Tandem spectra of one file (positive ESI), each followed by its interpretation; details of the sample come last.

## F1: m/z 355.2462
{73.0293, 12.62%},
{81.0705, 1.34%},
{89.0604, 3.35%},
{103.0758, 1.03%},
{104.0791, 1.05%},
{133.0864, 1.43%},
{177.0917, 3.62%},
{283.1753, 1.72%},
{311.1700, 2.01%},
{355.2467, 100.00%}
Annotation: Tentatively 2-[2-(2-hydroxyethoxy)ethoxy]ethyl dodecanoate, CCCCCCCCCCCC(=O)OCCOCCOCCO or a related isomer (C18H36O5, [M+Na]+). Class: Fatty Acyls. Another ion of the same compound would help confirm this. Observed at 23.6 min.
Fragment ions: m/z 73.0293 C3H5O2+; m/z 81.0705 C6H9+; m/z 103.0758 C5H11O2+; m/z 355.2467 C18H36NaO5+ precursor

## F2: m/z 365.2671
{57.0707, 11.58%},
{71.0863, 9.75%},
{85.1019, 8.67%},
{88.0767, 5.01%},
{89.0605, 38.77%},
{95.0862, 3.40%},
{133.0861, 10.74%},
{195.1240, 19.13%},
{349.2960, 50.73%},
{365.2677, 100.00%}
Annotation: Best ion formula, uncertain: C20H38NaO4+. Observed at 23.7 min.
Fragment ions: m/z 57.0707 C4H9+; m/z 71.0863 C5H11+; m/z 85.1019 C6H13+; m/z 95.0862 C7H11+; m/z 365.2677 C20H38NaO4+ precursor

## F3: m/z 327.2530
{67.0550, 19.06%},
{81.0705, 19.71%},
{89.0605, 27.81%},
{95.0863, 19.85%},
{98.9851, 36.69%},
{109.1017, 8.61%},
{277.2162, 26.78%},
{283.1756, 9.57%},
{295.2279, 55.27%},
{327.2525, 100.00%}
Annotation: Losses from the precursor: CH4O to 295.2279. Fragments with one fitting formula: 109.1017 C8H13+, 95.0863 C7H11+, 89.0605 C4H9O2+, 81.0705 C6H9+, 67.0550 C5H7+. Observed at 23.7 min.

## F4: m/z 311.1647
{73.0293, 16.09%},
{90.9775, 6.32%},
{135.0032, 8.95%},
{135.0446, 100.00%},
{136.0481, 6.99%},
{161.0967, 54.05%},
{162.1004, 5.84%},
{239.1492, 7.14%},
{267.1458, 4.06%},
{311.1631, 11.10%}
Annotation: [M+H]+ of C20H22O3; probably Avobenzone, COc1ccc(C(=O)CC(=O)c2ccc(C(C)(C)C)cc2)cc1 or a near isomer. Observed at 23.7 min.
Fragment ions: m/z 73.0293 C3H5O2+; m/z 135.0446 C8H7O2+; m/z 161.0967 C11H13O+; m/z 311.1631 C20H23O3+ precursor
Structure candidates for C20H22O3 [M+H]+, most likely first: Avobenzone, COc1ccc(C(=O)CC(=O)c2ccc(C(C)(C)C)cc2)cc1 (0.46); something else (0.54)

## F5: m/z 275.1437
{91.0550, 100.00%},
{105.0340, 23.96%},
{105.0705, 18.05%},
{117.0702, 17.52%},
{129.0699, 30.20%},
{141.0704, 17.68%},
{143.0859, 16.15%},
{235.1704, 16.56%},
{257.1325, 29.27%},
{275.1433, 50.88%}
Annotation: Likely formula C20H18O ([M+H]+, ion C20H19O+). Observed at 23.7 min.
Fragment ions: m/z 91.0550 C7H7+; m/z 105.0340 C7H5O+; m/z 105.0705 C8H9+; m/z 117.0702 C9H9+; m/z 129.0699 C10H9+; m/z 141.0704 C11H9+; m/z 143.0859 C11H11+; m/z 275.1433 C20H19O+ precursor

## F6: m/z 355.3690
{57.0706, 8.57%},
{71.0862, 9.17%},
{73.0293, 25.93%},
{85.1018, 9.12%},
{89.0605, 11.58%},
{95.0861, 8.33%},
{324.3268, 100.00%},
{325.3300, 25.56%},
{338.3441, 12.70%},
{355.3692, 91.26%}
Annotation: Likely formula C22H46N2O ([M+H]+, ion C22H47N2O+). Observed at 23.8 min.

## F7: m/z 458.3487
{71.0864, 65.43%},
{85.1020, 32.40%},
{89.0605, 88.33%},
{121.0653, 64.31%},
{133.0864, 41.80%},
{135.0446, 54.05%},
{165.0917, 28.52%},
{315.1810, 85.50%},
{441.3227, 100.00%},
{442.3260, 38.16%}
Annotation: Tentatively CCCCCCC(C)(C)c1ccc(OCCOCCOCCOCCOCCO)cc1 or a related isomer (C25H44O6, [M+NH4]+). Class: Benzene and substituted derivatives. Observed at 23.9 min.
Fragment ions: m/z 71.0864 C5H11+; m/z 85.1020 C6H13+; m/z 121.0653 C8H9O+; m/z 135.0446 C8H7O2+; m/z 165.0917 C10H13O2+; m/z 315.1810 C16H27O6+; m/z 441.3227 C25H45O6+ (NH3 lost)
Structure candidates for C25H44O6 [M+NH4]+, most likely first: CCCCCCC(C)(C)c1ccc(OCCOCCOCCOCCOCCO)cc1 (0.40); CCCCCCCCCc1ccc(OCCOCCOCCOCCOCCO)cc1 (0.12); CCC(C)CCC(CC)c1ccc(OCCOCCOCCOCCOCCO)cc1 (0.03); something else (0.45)

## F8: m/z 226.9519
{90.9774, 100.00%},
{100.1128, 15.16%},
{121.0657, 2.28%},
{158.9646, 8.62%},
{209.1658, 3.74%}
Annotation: Reads as inorganic or metal-containing ion. Observed at 23.9 min.

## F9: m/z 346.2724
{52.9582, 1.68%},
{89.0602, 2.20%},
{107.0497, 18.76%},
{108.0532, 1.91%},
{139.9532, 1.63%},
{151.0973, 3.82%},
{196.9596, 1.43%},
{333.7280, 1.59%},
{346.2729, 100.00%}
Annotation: Probably NAE 18:2, C20H37NO2, as [M+Na]+. Another ion of the same compound would help confirm this. Observed at 23.9 min.
Fragment ions: m/z 107.0497 C7H7O+; m/z 346.2729 C20H37NNaO2+ precursor

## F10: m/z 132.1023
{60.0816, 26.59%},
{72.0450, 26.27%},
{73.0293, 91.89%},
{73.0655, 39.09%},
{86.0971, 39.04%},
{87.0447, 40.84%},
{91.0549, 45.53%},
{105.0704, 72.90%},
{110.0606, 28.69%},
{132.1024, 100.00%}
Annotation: Likely formula C6H13NO2 ([M+H]+, ion C6H14NO2+). Observed at 23.9 min.
Fragment ions: m/z 60.0816 C3H10N+ (C3H4O2 lost); m/z 72.0450 C3H6NO+ (C3H8O lost); m/z 73.0293 C3H5O2+ (C3H9N lost); m/z 73.0655 C4H9O+ (C2H5NO lost); m/z 86.0971 C5H12N+ (CH2O2 lost); m/z 87.0447 C4H7O2+ (C2H7N lost); m/z 132.1024 C6H14NO2+ precursor

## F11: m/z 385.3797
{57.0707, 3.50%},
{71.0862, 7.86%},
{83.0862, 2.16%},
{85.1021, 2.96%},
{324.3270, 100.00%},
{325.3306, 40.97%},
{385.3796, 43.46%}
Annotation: Tentatively N,N-dimethyl-3-(octadecanoylamino)propan-1-amine oxide, CCCCCCCCCCCCCCCCCC(=O)NCCC[N+](C)(C)[O-] or a related isomer (C23H48N2O2, [M+H]+). Observed at 23.9 min.
Fragment ions: m/z 71.0862 C5H11+; m/z 324.3270 C21H42NO+ (C2H7NO lost); m/z 385.3796 C23H49N2O2+ precursor
Structure candidates for C23H48N2O2 [M+H]+, most likely first: N,N-dimethyl-3-(octadecanoylamino)propan-1-amine oxide, CCCCCCCCCCCCCCCCCC(=O)NCCC[N+](C)(C)[O-] (0.58); CC(C)CCCCCCCCCCCCCCC(=O)NCCC[N+](C)(C)[O-] (0.05); something else (0.37)

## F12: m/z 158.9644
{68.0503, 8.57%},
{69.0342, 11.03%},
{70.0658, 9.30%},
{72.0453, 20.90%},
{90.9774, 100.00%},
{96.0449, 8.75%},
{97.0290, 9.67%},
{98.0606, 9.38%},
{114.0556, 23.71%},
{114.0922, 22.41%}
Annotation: No annotation. Observed at 24.0 min.

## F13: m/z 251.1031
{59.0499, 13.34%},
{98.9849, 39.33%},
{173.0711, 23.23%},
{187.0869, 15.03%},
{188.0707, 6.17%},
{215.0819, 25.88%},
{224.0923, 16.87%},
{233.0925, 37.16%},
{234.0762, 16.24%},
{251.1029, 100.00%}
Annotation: The ion is C12H15N2O4+. Observed at 24.1 min.
Fragment ions: m/z 59.0499 C3H7O+; m/z 173.0711 C10H9N2O+ (C2H6O3 lost); m/z 187.0869 C11H11N2O+ (CH2O2 + H2O lost); m/z 188.0707 C11H10NO2+ (CH5NO2 lost); m/z 215.0819 C12H11N2O2+ (2 H2O lost); m/z 224.0923 C11H14NO4+ (HCN lost); m/z 233.0925 C12H13N2O3+ (H2O lost); m/z 251.1029 C12H15N2O4+ precursor

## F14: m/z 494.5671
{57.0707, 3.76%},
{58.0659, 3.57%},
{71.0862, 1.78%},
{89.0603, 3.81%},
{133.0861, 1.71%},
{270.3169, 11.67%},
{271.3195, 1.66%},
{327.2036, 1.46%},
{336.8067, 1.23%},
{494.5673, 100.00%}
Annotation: Tentatively Dihexadecyldimethylammonium, CCCCCCCCCCCCCCCC[N+](C)(C)CCCCCCCCCCCCCCCC or a related isomer (C34H72N, [M]+). Class: Organonitrogen compounds. A better scan would help confirm this. Observed at 24.1 min.
Fragment ions: m/z 57.0707 C4H9+; m/z 58.0659 C3H8N+; m/z 71.0862 C5H11+; m/z 270.3169 C18H40N+; m/z 494.5673 C34H72N+ precursor
Structure candidates for C34H72N [M]+, most likely first: Dihexadecyldimethylammonium, CCCCCCCCCCCCCCCC[N+](C)(C)CCCCCCCCCCCCCCCC (0.26); something else (0.74)

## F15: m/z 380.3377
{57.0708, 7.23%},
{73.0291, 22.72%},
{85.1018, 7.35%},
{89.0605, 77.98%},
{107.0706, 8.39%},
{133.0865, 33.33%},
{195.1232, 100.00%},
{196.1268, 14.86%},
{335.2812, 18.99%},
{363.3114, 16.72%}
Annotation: Tentatively 3,6,9,12-Tetraoxatetracosan-1-ol, CCCCCCCCCCCCOCCOCCOCCOCCO or a related isomer (C20H42O5, [M+NH4]+). Class: Organooxygen compounds. Observed at 24.1 min.
Fragment ions: m/z 57.0708 C4H9+; m/z 73.0291 C3H5O2+; m/z 85.1018 C6H13+; m/z 107.0706 C4H11O3+; m/z 195.1232 C8H19O5+; m/z 335.2812 C18H39O5+ (C2H7N lost); m/z 363.3114 C20H43O5+ (NH3 lost)
Structure candidates for C20H42O5 [M+NH4]+, most likely first: 3,6,9,12-Tetraoxatetracosan-1-ol, CCCCCCCCCCCCOCCOCCOCCOCCO (0.67); 2-[2-[2-(2-dodecan-2-yloxyethoxy)ethoxy]ethoxy]ethanol, CCCCCCCCCCC(C)OCCOCCOCCOCCO (0.09); 2-[2-[2-(2-dodecan-3-yloxyethoxy)ethoxy]ethoxy]ethanol, CCCCCCCCCC(CC)OCCOCCOCCOCCO (0.06); something else (0.18)

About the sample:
Organism or sample type: Cyrtopodium glutiniferum
Instrument: Q Exactive Plus
Study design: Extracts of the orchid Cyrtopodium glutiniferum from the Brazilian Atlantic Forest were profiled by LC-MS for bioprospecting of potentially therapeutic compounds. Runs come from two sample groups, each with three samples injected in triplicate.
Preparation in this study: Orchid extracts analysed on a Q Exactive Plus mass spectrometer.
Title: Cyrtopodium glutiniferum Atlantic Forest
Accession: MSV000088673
